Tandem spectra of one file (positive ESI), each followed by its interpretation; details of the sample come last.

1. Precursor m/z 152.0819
> 152.0818:10000 (precursor)
> 88.0044:5874
> 110.0713:4622 (C5H8N3+)
> 111.9685:2583
> 111.0671:2487
> 124.0869:2197 (C6H10N3+)
> 83.0605:1912 (C4H7N2+)
> 97.0095:1818
> 135.0553:1593 (C7H7N2O+)
> 134.0714:1592 (C7H8N3+)
> 70.9421:1401
> 109.0761:1267 (C6H9N2+)
> 111.0554:728 (C5H7N2O+)
> 111.0915:718
> 129.9796:714
> 69.0452:710 (C3H5N2+)
> 70.9582:635
> 133.9747:630
> 89.0020:606
> 98.0070:578
> 135.0654:512
> 100.0140:508
> 111.0200:504
> 70.0292:474 (C3H4NO+)
> 136.0510:422 (C6H6N3O+)
> 125.0717:402 (C6H9N2O+)
> 135.0908:371
> 70.0655:353 (C4H8N+)
What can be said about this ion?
Tentative composition C7H10N3O+. Elutes at 8.9 min.

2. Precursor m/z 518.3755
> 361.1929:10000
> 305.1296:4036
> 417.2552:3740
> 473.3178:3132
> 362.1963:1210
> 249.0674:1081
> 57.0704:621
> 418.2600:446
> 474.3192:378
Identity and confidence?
Tentative formulas, best first: C31H53NO3P+ 0.25. Precursor loses C2H7N to 473.3178. Low-mass fragments fit 57.0704 C4H9+. Elutes at 9.0 min.

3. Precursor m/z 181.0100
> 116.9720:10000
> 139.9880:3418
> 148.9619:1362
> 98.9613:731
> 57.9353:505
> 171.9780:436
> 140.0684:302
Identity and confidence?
Reads as inorganic or metal-containing ion. Elutes at 8.9 min.

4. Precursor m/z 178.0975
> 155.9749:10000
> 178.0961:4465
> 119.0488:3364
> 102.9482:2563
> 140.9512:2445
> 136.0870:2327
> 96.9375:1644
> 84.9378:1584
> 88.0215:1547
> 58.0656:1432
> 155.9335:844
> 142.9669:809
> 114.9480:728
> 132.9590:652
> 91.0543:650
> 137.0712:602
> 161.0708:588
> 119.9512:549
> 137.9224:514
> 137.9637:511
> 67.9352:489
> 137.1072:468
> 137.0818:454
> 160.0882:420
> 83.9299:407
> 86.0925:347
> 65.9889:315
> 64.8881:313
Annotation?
Tentative composition C9H12N3O+. The call may need more than this one scan. Elutes at 8.9 min.

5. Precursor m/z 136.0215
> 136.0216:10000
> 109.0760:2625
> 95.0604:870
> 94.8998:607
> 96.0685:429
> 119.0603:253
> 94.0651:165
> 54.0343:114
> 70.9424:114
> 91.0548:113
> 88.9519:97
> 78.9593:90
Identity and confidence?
Unassigned. Elutes at 8.9 min.

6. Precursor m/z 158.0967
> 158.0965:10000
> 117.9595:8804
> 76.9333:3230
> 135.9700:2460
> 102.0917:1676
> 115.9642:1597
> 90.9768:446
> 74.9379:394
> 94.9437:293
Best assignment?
Reads as inorganic or metal-containing ion. Elutes at 8.8 min.

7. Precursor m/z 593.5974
> 310.3096:10000 (C20H40NO+)
> 309.3260:3127 (C20H41N2+)
> 327.3372:1272 (C20H43N2O+)
> 311.3154:743
> 525.6388:405
> 146.9500:366
> 125.1648:337
> 125.0998:331
Identity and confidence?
[M+H]+ of C38H76N2O2; probably CCCCCCCCCCCCCCCCCC(=O)NCCNC(=O)CCCCCCCCCCCCCCCCC or a near isomer. Likely class: Fatty Acyls. Elutes at 9.0 min.
Structure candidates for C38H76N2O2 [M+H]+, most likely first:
  CCCCCCCCCCCCCCCCCC(=O)NCCNC(=O)CCCCCCCCCCCCCCCCC (0.75)
  something else (0.25)

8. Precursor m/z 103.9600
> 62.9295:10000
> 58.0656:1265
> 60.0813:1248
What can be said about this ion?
Reads as inorganic or metal-containing ion. This scan alone may not settle the call. Elutes at 8.9 min.

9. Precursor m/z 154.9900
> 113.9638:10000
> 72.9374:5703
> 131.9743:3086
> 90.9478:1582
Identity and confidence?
Reads as inorganic or metal-containing ion. Elutes at 8.9 min.

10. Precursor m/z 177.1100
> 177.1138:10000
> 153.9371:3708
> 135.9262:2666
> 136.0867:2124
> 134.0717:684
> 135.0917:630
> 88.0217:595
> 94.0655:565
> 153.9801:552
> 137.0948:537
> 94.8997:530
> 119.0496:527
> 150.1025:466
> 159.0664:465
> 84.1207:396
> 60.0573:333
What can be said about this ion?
Low-mass fragments fit 94.0655 C6H8N+. Elutes at 9.0 min.

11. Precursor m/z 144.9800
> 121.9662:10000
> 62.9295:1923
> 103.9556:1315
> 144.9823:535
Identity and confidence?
Reads as inorganic or metal-containing ion. This scan alone may not settle the call. Elutes at 8.9 min.

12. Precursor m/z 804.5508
> 146.9818:10000 (C2H5NaO4P+)
> 86.0966:5225 (C5H12N+)
> 184.0729:3865
> 57.0703:957 (C4H9+)
> 95.0860:706 (C7H11+)
> 71.0858:683 (C5H11+)
> 621.4843:594
> 393.7841:570
> 79.0546:556 (C6H7+)
> 445.2610:535
> 91.0543:529 (C7H7+)
> 255.9030:510
> 567.9389:481
> 436.4565:477
> 463.5684:463
> 71.0733:431
Annotation?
Ion C44H80NNaO8P+, likely [M+Na]+ of C44H80NO8P; structure open. Likely class: Glycerophospholipids. Elutes at 9.1 min.

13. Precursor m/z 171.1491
> 171.1493:10000 (precursor)
> 89.0710:8135 (C3H9N2O+)
> 72.0447:5361 (C3H6NO+)
> 116.9717:2080
> 83.0856:1394 (C6H11+)
> 139.9884:312
> 55.0547:305
> 72.9375:298
> 148.9776:296
What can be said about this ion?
Tentatively 3-Cyclohexyl-1,1-dimethylurea, CN(C)C(=O)NC1CCCCC1 (C9H18N2O, [M+H]+). Elutes at 9.1 min.
Structure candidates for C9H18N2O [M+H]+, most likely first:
  3-Cyclohexyl-1,1-dimethylurea, CN(C)C(=O)NC1CCCCC1 (0.58)
  something else (0.42)

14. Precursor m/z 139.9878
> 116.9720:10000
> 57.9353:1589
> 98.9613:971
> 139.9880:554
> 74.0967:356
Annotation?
Reads as nickel adduct ion (NiC4H6N2+). Elutes at 9.1 min.

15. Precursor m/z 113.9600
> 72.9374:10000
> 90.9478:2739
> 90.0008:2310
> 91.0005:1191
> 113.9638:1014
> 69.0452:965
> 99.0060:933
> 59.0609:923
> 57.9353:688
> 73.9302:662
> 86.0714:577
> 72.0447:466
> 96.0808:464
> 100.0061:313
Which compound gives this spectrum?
Reads as inorganic or metal-containing ion. This scan alone may not settle the call. Elutes at 9.1 min.

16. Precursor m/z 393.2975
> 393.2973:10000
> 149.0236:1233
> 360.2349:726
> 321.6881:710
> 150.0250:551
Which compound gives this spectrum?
Tentative composition C22H42NaO4+. Elutes at 9.0 min.

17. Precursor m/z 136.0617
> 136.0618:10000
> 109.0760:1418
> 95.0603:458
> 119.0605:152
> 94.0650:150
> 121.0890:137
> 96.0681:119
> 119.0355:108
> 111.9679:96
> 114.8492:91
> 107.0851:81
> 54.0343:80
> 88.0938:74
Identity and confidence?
Composition C5H6N5+; not identified further. Elutes at 9.2 min.

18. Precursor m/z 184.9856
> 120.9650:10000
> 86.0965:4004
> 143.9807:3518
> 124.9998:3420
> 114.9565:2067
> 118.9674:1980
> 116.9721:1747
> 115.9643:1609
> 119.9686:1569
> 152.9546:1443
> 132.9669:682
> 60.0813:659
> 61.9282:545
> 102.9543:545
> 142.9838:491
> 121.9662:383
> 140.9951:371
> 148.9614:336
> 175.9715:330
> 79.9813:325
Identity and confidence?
Reads as inorganic or metal-containing ion. Elutes at 8.9 min.

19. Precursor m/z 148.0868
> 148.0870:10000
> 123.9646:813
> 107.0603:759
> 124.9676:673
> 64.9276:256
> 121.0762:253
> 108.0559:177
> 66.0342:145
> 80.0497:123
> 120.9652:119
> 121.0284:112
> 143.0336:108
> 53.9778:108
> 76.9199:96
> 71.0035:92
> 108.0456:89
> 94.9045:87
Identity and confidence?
Composition C8H10N3+; not identified further. Elutes at 9.0 min.

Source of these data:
Organism or sample type: Mus musculus
MS platform: Q Exactive
Study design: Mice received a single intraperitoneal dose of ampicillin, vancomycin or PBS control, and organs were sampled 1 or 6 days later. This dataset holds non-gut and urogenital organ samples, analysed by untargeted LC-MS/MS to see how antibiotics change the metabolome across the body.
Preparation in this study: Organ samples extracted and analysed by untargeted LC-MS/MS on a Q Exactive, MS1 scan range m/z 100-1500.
Sample: sex: female
Dataset: ABX 3D Mouse Plates 22-28
Repository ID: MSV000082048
